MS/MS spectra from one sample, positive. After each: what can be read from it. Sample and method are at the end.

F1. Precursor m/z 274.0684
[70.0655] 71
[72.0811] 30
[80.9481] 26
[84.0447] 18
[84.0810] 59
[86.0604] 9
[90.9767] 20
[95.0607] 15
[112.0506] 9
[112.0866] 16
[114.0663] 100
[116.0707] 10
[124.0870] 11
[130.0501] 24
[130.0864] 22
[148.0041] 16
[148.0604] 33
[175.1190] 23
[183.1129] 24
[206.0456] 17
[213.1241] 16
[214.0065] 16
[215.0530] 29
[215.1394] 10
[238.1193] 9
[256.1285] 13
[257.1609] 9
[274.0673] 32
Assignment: Fragments with one fitting formula: 130.0864 C6H12NO2+, 130.0501 C5H8NO3+, 124.0870 C6H10N3+, 116.0707 C5H10NO2+, 112.0866 C5H10N3+, 95.0607 C5H7N2+, 86.0604 C4H8NO+, 84.0810 C5H10N+, 84.0447 C4H6NO+, 72.0811 C4H10N+, 70.0655 C4H8N+. Commonly read as 84.0810 (lysine or pipecolate immonium), 84.0447 (glutamate or glutamine fragment), 70.0655 (proline immonium), though other structures fit. No confident formula. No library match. Elutes at 0.3 min.

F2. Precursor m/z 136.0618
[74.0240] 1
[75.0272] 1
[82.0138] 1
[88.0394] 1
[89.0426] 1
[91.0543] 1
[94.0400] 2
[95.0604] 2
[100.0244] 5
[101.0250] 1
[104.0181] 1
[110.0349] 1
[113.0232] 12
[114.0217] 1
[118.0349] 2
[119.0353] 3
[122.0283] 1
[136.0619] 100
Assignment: The ion is C5H6N5+. Elutes at 0.3 min.

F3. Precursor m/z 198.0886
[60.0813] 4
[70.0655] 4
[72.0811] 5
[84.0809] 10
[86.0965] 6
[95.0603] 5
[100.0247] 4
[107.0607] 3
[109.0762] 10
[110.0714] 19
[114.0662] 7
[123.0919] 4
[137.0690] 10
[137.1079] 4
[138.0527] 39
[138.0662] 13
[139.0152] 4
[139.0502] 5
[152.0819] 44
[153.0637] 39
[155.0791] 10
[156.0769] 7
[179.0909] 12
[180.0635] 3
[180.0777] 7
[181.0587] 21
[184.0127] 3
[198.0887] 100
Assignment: The ion is C6H17NO4P+. This scan alone may not settle the call. Elutes at 0.3 min.
